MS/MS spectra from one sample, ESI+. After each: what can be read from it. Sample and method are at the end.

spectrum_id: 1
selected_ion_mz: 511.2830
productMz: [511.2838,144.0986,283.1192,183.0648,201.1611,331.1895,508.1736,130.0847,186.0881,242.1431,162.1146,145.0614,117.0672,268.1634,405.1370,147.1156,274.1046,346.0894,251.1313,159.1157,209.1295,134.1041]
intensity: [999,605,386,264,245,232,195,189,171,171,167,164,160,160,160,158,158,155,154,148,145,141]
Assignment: Likely formula C26H42N2O6S ([M+H]+, ion C26H43N2O6S+). This scan alone may not settle the call. Confidence 0.71. Observed at 345 s.
Annotated peaks: m/z 145.0614 C5H9N2O3+ | m/z 147.1156 C11H15+ | m/z 159.1157 C12H15+ | m/z 162.1146 C10H14N2+• | m/z 183.0648 C9H11O4+ | m/z 251.1313 C11H23O4S+ | m/z 283.1192 C11H23O6S+ | m/z 331.1895 C20H27O4+ | m/z 511.2838 precursor
Possible structures for C26H42N2O6S [M+H]+ (probability): Leukotriene d4 methyl ester, CCCCCC=CCC=CC=CC=CC(SCC(N)C(=O)NCC(=O)O)C(O)CCCC(=O)OC 25% | not listed 75%

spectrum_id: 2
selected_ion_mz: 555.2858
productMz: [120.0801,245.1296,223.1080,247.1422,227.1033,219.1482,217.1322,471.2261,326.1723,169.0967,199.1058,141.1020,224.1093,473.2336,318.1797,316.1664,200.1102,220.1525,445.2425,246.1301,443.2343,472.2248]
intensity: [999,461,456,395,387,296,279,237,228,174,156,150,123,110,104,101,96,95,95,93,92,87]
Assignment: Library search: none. No confident formula. Fragments with one fitting formula: 120.0801 C8H10N+. Observed at 346 s.

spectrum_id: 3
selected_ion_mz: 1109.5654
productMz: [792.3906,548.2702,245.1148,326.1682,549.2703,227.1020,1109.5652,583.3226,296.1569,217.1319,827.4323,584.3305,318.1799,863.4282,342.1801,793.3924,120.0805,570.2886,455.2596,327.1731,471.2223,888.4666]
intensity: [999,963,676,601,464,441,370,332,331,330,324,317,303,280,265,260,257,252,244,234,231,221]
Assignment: [M+H]+ of C57H76N10O13; a weak lead is CC(NC(=O)C(NC(=O)C(N)Cc1ccccc1)C(C)C)C(=O)N1CCCC1C(=O)NC(Cc1ccccc1)C(=O)N1CCCC1C(=O)NC(CCC(=O)O)C(=O)NC(C(=O)NC(Cc1ccccc1)C(=O)NCC(=O)O)C(C)C or something close to it. Likely class: Polypeptides. Confidence 0.51. Observed at 347 s.
Annotated peaks: m/z 120.0805 C8H10N+ | m/z 245.1148 C11H13N6O+ | m/z 342.1801 C19H24N3O3+ | m/z 1109.5652 precursor
Possible structures for C57H76N10O13 [M+H]+ (probability): CC(NC(=O)C(NC(=O)C(N)Cc1ccccc1)C(C)C)C(=O)N1CCCC1C(=O)NC(Cc1ccccc1)C(=O)N1CCCC1C(=O)NC(CCC(=O)O)C(=O)NC(C(=O)NC(Cc1ccccc1)C(=O)NCC(=O)O)C(C)C 19% | not listed 81%

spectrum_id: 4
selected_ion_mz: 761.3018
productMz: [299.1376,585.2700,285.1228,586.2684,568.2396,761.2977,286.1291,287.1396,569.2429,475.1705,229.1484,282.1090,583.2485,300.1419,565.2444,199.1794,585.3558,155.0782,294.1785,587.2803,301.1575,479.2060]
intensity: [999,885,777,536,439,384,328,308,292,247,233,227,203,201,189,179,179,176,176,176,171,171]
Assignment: Best ion formula, uncertain: C39H45N4O12+. Likely class: Tetrapyrroles and derivatives. Confidence 0.83. Observed at 348 s.
Annotated peaks: m/z 199.1794 C11H23N2O+ | m/z 285.1228 C16H17N2O3+ | m/z 287.1396 C16H19N2O3+ | m/z 299.1376 C17H19N2O3+ | m/z 301.1575 C22H21O+ | m/z 475.1705 C23H27N2O9+ | m/z 585.2700 C33H37N4O6+ | m/z 586.2684 C37H36N3O4+ | m/z 761.2977 precursor
Possible structures for C39H44N4O12 [M+H]+ (probability): Bilirubin glucuronide, C=CC1=C(C)C(=Cc2[nH]c(Cc3[nH]c(C=C4NC(=O)C(C)=C4C=C)c(C)c3CCC(=O)O)c(CCC(=O)OC3OC(C(=O)O)C(O)C(O)C3O)c2C)NC1=O 23% | mono(glucosyluronic acid)bilirubin, C=CC1=C(C)C(=Cc2[nH]c(Cc3[nH]c(C=C4NC(=O)C(C)=C4C=C)c(C)c3CCC(=O)OC3OC(C(=O)O)C(O)C(O)C3O)c(CCC(=O)O)c2C)NC1=O 13% | C=CC1=C(C)C(=Cc2[nH]c(Cc3[nH]c(C=C4NC(=O)C(C)=C4C=C)c(C)c3CCC(=O)O)c(CCC(=O)OC3C(O)OC(C(=O)O)C(O)C3O)c2C)NC1=O 5% | C=CC1=C(C)C(=CC2=NC(Cc3[nH]c(C=C4NC(=O)C(C)=C4C=C)c(C)c3CCC(=O)OC3OC(C(=O)O)C(O)C(O)C3O)C(CCC(=O)O)=C2C)NC1=O 4% | C=CC1=C(C)C(=Cc2c(C)c(CCC(=O)O)c(CC3=C(CCC(=O)O)C4(C)CC=C5C(=CC4=N3)NC(=O)C5C)n2C2OC(C(=O)O)C(O)C(O)C2O)NC1=O (in silico) 3% | not listed 52%

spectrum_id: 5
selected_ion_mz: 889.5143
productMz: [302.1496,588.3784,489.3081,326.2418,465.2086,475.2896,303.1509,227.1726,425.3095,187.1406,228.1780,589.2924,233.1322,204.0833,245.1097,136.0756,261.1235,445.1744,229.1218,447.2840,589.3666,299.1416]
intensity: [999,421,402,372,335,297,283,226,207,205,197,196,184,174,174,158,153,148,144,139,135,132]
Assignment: [M+H]+ of C47H68N8O9; a weak lead is CC(C)CC(N)C(=O)NC(CC(C)C)C(=O)NC(C(=O)NC(C(=O)NC(Cc1ccc(O)cc1)C(=O)N1CCCC1C(=O)NC(Cc1c[nH]c2ccccc12)C(=O)O)C(C)C)C(C)C or something close to it. This scan alone may not settle the call. Confidence 0.61. Observed at 349 s.
Annotated peaks: m/z 136.0756 C8H10NO+ | m/z 227.1726 C8H19N8+ | m/z 229.1218 C15H17O2+ | m/z 233.1322 C18H17+ | m/z 261.1235 C14H17N2O3+ | m/z 302.1496 C16H20N3O3+ | m/z 326.2418 C17H32N3O3+ | m/z 589.2924 C34H41N2O7+
Possible structures for C47H68N8O9 [M+H]+ (probability): CC(C)CC(N)C(=O)NC(CC(C)C)C(=O)NC(C(=O)NC(C(=O)NC(Cc1ccc(O)cc1)C(=O)N1CCCC1C(=O)NC(Cc1c[nH]c2ccccc12)C(=O)O)C(C)C)C(C)C 61% | not listed 39%

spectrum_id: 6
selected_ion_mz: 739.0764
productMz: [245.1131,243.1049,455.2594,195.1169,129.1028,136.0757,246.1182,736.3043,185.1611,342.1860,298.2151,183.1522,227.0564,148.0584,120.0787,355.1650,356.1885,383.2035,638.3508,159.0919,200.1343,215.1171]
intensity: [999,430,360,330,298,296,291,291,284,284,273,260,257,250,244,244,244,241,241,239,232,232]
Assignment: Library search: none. No confident formula. Fragments with one fitting formula: 136.0757 C8H10NO+, 129.1028 C6H13N2O+. Observed at 350 s.

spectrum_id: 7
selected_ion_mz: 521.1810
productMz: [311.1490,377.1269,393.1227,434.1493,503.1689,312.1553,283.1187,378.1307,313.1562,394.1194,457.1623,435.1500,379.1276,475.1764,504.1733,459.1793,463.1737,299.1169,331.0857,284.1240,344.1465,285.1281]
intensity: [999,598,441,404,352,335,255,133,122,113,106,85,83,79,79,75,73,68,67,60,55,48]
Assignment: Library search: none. Formula candidates: C30H25N4O5+ (93% of fragment height). Precursor loses H2O to 503.1689, CH2O2 + H2O to 457.1623. Observed at 351 s.

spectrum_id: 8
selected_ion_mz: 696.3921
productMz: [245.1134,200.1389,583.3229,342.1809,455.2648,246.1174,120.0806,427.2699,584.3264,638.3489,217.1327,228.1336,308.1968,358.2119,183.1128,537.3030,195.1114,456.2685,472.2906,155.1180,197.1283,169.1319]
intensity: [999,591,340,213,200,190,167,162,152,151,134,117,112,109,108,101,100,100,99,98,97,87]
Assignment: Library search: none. No confident formula. Fragments with one fitting formula: 155.1180 C8H15N2O+, 120.0806 C8H10N+. Observed at 352 s.

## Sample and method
Listed for the study as a whole: Homo sapiens, Rattus norvegicus
Instrument: maXis
Preparation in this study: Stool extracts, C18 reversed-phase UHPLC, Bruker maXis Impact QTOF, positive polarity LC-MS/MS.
Material: stool
Method: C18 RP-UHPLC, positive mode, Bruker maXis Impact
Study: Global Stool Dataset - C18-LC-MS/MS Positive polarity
